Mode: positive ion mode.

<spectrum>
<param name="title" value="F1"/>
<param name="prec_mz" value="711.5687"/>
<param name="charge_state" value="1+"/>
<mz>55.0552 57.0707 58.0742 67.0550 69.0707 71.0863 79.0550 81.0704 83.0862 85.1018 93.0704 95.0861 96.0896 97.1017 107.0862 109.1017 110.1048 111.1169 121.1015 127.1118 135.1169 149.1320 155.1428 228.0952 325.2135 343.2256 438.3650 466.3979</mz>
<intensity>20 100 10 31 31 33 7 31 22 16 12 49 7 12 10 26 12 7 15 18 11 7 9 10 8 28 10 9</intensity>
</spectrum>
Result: Small ions: 135.1169 C10H15+, 121.1015 C9H13+, 111.1169 C8H15+, 109.1017 C8H13+, 107.0862 C8H11+, 97.1017 C7H13+, 95.0861 C7H11+, 93.0704 C7H9+, 85.1018 C6H13+, 83.0862 C6H11+, 81.0704 C6H9+, 79.0550 C6H7+. Retention time: 24.1 min.

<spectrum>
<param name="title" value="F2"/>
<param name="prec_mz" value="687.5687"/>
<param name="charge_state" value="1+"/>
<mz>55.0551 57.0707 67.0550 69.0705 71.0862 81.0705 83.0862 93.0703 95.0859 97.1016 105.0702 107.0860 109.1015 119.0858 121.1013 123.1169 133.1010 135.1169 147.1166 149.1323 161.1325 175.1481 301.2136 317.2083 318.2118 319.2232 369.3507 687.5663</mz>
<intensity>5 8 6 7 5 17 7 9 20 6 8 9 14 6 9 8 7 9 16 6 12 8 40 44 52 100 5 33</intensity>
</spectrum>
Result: C45H76NaO3+; most likely C45H76O3 as [M+Na]+. No structure assigned. Retention time: 24.1 min.

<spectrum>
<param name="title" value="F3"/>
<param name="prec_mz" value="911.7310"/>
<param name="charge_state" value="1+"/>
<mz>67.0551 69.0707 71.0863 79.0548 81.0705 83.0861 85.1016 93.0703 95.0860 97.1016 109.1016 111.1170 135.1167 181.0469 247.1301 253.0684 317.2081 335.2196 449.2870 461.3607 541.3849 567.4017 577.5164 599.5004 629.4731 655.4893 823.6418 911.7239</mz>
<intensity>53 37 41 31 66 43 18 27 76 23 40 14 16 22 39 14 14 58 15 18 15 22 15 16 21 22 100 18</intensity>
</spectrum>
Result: Ion formula probably C55H100NaO8+. This scan alone may not settle the call. Retention time: 24.3 min.
Annotated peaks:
m/z 67.0551 C5H7+
m/z 69.0707 C5H9+
m/z 71.0863 C5H11+
m/z 79.0548 C6H7+
m/z 81.0705 C6H9+
m/z 83.0861 C6H11+
m/z 85.1016 C6H13+
m/z 93.0703 C7H9+
m/z 95.0860 C7H11+
m/z 97.1016 C7H13+
m/z 109.1016 C8H13+
m/z 111.1170 C8H15+
m/z 135.1167 C10H15+
m/z 181.0469 C7H10NaO4+
m/z 253.0684 C10H14NaO6+
m/z 461.3607 C27H50NaO4+
m/z 911.7239 precursor

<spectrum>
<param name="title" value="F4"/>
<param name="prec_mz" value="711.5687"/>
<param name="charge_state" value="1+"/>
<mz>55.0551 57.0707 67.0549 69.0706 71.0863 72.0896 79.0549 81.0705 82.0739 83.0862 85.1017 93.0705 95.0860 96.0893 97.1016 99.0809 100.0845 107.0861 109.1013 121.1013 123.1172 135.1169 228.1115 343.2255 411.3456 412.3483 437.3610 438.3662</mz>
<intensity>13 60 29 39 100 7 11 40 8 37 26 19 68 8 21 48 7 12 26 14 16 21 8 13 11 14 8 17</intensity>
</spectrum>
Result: Small ions: 123.1172 C9H15+, 121.1013 C9H13+, 109.1013 C8H13+, 107.0861 C8H11+, 99.0809 C6H11O+, 97.1016 C7H13+, 95.0860 C7H11+, 93.0705 C7H9+, 85.1017 C6H13+, 83.0862 C6H11+, 81.0705 C6H9+, 79.0549 C6H7+, 69.0706 C5H9+, 67.0549 C5H7+. Retention time: 24.2 min.

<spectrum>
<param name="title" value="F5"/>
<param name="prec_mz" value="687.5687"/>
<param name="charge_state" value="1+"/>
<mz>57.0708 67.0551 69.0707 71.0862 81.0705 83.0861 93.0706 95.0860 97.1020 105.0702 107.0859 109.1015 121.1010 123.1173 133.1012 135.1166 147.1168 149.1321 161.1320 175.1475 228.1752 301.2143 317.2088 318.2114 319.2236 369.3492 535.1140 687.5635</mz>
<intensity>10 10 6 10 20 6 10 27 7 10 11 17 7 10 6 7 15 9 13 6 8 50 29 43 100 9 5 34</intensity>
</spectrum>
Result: C45H76NaO3+; most likely C45H76O3 as [M+Na]+. No structure assigned. Retention time: 24.2 min.

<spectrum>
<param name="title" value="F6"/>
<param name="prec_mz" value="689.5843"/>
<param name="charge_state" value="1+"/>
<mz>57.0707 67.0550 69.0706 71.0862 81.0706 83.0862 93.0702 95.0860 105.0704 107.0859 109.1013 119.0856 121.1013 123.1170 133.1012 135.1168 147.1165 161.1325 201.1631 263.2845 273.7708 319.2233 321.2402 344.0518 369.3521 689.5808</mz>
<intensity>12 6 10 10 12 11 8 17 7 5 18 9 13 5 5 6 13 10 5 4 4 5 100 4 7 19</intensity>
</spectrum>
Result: Ion formula probably C45H78NaO3+. Retention time: 24.3 min.
Annotated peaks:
m/z 57.0707 C4H9+
m/z 67.0550 C5H7+
m/z 69.0706 C5H9+
m/z 71.0862 C5H11+
m/z 81.0706 C6H9+
m/z 83.0862 C6H11+
m/z 93.0702 C7H9+
m/z 95.0860 C7H11+
m/z 105.0704 C8H9+
m/z 107.0859 C8H11+
m/z 109.1013 C8H13+
m/z 119.0856 C9H11+
m/z 121.1013 C9H13+
m/z 123.1170 C9H15+
m/z 133.1012 C10H13+
m/z 135.1168 C10H15+
m/z 147.1165 C11H15+
m/z 161.1325 C12H17+
m/z 369.3521 C27H45+
m/z 689.5808 precursor

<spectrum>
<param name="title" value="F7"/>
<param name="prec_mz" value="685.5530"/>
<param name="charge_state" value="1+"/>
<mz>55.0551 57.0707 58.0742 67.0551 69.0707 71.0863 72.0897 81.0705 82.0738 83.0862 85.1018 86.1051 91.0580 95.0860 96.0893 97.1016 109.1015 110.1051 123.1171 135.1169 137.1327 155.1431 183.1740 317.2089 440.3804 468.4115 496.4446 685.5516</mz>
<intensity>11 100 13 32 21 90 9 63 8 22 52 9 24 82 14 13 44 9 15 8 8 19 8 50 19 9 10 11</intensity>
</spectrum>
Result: C45H74NaO3+; most likely C45H74O3 as [M+Na]+. No structure assigned. Likely class: Steroids and steroid derivatives. This scan alone may not settle the call. Retention time: 23.9 min.
Annotated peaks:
m/z 55.0551 C4H7+
m/z 57.0707 C4H9+
m/z 67.0551 C5H7+
m/z 69.0707 C5H9+
m/z 71.0863 C5H11+
m/z 81.0705 C6H9+
m/z 83.0862 C6H11+
m/z 85.1018 C6H13+
m/z 95.0860 C7H11+
m/z 97.1016 C7H13+
m/z 109.1015 C8H13+
m/z 123.1171 C9H15+
m/z 135.1169 C10H15+
m/z 137.1327 C10H17+
m/z 155.1431 C10H19O+
m/z 685.5516 precursor

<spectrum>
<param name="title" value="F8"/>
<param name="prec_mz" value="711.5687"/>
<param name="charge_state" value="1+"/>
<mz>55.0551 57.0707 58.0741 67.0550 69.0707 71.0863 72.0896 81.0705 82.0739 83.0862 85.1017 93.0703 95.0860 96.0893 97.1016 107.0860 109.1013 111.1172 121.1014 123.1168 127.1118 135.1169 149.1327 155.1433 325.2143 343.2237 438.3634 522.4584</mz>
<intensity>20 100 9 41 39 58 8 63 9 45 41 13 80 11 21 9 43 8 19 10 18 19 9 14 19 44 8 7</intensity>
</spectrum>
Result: Small ions: 155.1433 C10H19O+, 149.1327 C11H17+, 135.1169 C10H15+, 127.1118 C8H15O+, 121.1014 C9H13+, 111.1172 C8H15+, 109.1013 C8H13+, 107.0860 C8H11+, 97.1016 C7H13+, 95.0860 C7H11+, 93.0703 C7H9+, 85.1017 C6H13+, 83.0862 C6H11+, 81.0705 C6H9+, 71.0863 C5H11+, 67.0550 C5H7+. Retention time: 24.0 min.

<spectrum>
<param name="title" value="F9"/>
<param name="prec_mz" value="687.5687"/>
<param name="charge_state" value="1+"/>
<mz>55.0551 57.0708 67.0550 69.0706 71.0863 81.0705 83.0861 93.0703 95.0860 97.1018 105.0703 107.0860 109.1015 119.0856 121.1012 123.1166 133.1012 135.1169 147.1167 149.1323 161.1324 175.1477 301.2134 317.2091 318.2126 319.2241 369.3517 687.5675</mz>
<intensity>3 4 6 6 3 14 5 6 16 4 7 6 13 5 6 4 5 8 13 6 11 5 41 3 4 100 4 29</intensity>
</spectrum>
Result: Ion formula probably C45H76NaO3+. Retention time: 24.0 min.

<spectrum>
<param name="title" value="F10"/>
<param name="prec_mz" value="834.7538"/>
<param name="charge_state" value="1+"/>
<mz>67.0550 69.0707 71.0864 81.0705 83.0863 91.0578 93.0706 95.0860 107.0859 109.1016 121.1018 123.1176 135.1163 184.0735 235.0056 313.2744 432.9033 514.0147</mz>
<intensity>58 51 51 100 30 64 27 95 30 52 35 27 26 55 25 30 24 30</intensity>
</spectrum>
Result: Small ions: 123.1176 C9H15+, 121.1018 C9H13+, 109.1016 C8H13+, 107.0859 C8H11+, 95.0860 C7H11+, 93.0706 C7H9+, 83.0863 C6H11+, 81.0705 C6H9+. Retention time: 24.0 min.

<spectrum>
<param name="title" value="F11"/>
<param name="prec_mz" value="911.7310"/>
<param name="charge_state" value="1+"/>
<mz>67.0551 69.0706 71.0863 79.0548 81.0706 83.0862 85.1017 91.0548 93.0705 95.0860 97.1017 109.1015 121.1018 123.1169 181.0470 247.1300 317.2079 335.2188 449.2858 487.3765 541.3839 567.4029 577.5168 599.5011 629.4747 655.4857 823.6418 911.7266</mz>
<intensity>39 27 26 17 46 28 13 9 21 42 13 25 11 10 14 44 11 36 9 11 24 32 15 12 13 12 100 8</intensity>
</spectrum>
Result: Ion formula probably C55H100NaO8+. This scan alone may not settle the call. Retention time: 24.3 min.
Annotated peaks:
m/z 67.0551 C5H7+
m/z 69.0706 C5H9+
m/z 71.0863 C5H11+
m/z 79.0548 C6H7+
m/z 81.0706 C6H9+
m/z 83.0862 C6H11+
m/z 85.1017 C6H13+
m/z 91.0548 C7H7+
m/z 93.0705 C7H9+
m/z 95.0860 C7H11+
m/z 97.1017 C7H13+
m/z 109.1015 C8H13+
m/z 121.1018 C9H13+
m/z 123.1169 C9H15+
m/z 181.0470 C7H10NaO4+
m/z 487.3765 C29H52NaO4+
m/z 567.4029 C34H56NaO5+
m/z 911.7266 precursor

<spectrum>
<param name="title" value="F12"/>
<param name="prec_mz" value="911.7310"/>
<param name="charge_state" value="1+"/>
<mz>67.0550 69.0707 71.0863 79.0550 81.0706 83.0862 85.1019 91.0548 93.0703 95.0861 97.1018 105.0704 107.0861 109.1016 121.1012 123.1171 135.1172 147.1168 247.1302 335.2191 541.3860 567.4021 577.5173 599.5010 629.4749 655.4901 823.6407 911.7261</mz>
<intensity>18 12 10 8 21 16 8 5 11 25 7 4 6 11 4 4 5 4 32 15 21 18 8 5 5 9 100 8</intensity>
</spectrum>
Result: Small ions: 135.1172 C10H15+, 109.1016 C8H13+, 107.0861 C8H11+, 97.1018 C7H13+, 95.0861 C7H11+, 93.0703 C7H9+, 91.0548 C7H7+, 85.1019 C6H13+, 83.0862 C6H11+, 81.0706 C6H9+, 79.0550 C6H7+, 71.0863 C5H11+. Retention time: 24.1 min.

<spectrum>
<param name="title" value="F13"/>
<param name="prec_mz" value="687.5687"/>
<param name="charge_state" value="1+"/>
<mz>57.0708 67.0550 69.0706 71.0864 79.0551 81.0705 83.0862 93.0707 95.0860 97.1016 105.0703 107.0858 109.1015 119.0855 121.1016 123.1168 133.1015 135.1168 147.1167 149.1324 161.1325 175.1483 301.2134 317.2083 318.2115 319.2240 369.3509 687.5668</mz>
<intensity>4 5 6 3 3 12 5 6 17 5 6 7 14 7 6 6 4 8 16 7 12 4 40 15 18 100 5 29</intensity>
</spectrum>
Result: C45H76NaO3+; most likely C45H76O3 as [M+Na]+. No structure assigned. Retention time: 24.1 min.

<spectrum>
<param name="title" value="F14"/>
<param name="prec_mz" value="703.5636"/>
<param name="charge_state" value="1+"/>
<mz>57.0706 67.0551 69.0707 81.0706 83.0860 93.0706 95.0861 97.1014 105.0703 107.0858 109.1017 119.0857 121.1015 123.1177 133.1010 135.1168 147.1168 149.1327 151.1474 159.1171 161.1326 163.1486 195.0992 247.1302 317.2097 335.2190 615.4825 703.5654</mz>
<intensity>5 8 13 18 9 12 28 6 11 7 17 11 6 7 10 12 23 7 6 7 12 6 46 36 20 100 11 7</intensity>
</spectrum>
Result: Ion formula probably C45H76NaO4+. Retention time: 24.0 min.
Annotated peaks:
m/z 57.0706 C4H9+
m/z 67.0551 C5H7+
m/z 69.0707 C5H9+
m/z 81.0706 C6H9+
m/z 83.0860 C6H11+
m/z 93.0706 C7H9+
m/z 95.0861 C7H11+
m/z 97.1014 C7H13+
m/z 105.0703 C8H9+
m/z 107.0858 C8H11+
m/z 109.1017 C8H13+
m/z 119.0857 C9H11+
m/z 121.1015 C9H13+
m/z 123.1177 C9H15+
m/z 133.1010 C10H13+
m/z 135.1168 C10H15+
m/z 147.1168 C11H15+
m/z 149.1327 C11H17+
m/z 159.1171 C12H15+
m/z 161.1326 C12H17+
m/z 163.1486 C12H19+
m/z 195.0992 C9H16NaO3+
m/z 317.2097 C18H30NaO3+
m/z 703.5654 precursor

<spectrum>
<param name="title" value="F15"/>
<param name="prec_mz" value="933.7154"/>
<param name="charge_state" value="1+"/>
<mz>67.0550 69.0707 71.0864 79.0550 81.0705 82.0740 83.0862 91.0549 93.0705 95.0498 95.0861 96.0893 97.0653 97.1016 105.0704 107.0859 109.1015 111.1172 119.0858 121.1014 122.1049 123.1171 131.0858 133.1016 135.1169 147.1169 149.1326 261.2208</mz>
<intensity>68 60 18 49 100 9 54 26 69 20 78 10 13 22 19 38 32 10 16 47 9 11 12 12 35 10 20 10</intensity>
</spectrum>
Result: Small ions: 149.1326 C11H17+, 133.1016 C10H13+, 131.0858 C10H11+, 123.1171 C9H15+, 121.1014 C9H13+, 119.0858 C9H11+, 111.1172 C8H15+, 109.1015 C8H13+, 107.0859 C8H11+, 105.0704 C8H9+, 97.1016 C7H13+, 97.0653 C6H9O+, 95.0861 C7H11+, 95.0498 C6H7O+, 93.0705 C7H9+, 91.0549 C7H7+, 83.0862 C6H11+, 81.0705 C6H9+, 79.0550 C6H7+. Often a marker: 91.0549 (benzyl or tropylium); isomers are possible. Retention time: 24.1 min.

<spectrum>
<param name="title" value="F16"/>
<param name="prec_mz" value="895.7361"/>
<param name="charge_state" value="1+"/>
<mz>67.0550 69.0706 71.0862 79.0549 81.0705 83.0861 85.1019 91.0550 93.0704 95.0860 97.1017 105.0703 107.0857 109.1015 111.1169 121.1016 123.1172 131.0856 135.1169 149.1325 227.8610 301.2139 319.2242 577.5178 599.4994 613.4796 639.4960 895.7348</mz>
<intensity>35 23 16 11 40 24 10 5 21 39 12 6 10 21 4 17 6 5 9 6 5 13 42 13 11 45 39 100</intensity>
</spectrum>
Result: The ion is C55H100NaO7+. Likely class: Glycerolipids. Retention time: 24.3 min.
Annotated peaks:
m/z 67.0550 C5H7+
m/z 69.0706 C5H9+
m/z 71.0862 C5H11+
m/z 79.0549 C6H7+
m/z 81.0705 C6H9+
m/z 83.0861 C6H11+
m/z 85.1019 C6H13+
m/z 91.0550 C7H7+
m/z 93.0704 C7H9+
m/z 95.0860 C7H11+
m/z 97.1017 C7H13+
m/z 105.0703 C8H9+
m/z 107.0857 C8H11+
m/z 109.1015 C8H13+
m/z 111.1169 C8H15+
m/z 121.1016 C9H13+
m/z 123.1172 C9H15+
m/z 131.0856 C10H11+
m/z 135.1169 C10H15+
m/z 149.1325 C11H17+
m/z 577.5178 C35H70NaO4+
m/z 895.7348 precursor

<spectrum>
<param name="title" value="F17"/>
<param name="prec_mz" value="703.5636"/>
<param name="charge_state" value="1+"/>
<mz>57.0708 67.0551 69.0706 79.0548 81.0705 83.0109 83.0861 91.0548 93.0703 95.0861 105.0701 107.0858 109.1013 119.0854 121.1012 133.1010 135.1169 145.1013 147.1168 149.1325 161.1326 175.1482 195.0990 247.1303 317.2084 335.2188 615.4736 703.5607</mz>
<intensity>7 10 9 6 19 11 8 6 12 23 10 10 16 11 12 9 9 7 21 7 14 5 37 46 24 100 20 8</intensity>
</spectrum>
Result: Ion formula probably C45H76NaO4+. Retention time: 23.9 min.

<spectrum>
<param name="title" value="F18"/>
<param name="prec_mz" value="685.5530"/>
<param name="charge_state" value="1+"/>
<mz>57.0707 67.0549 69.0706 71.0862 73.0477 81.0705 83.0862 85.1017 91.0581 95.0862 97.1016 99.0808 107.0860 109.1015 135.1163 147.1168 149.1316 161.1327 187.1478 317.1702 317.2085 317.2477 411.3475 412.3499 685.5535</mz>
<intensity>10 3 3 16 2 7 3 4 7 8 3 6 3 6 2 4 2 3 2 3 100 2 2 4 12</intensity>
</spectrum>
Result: Ion formula probably C45H74NaO3+. Retention time: 24.3 min.

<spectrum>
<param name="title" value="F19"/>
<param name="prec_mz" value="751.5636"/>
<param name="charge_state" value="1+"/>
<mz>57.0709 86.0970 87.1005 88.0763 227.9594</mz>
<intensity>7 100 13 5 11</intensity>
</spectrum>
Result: Small ions: 88.0763 C4H10NO+, 86.0970 C5H12N+. Often a marker: 86.0970 (leucine or isoleucine immonium); isomers are possible. Retention time: 24.0 min.

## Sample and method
Sample origin: Homo sapiens
MS platform: Q Exactive Plus
Sample: extract: MTBE/methanol; material: blood plasma; clinical group: lean, no diabetes
Project: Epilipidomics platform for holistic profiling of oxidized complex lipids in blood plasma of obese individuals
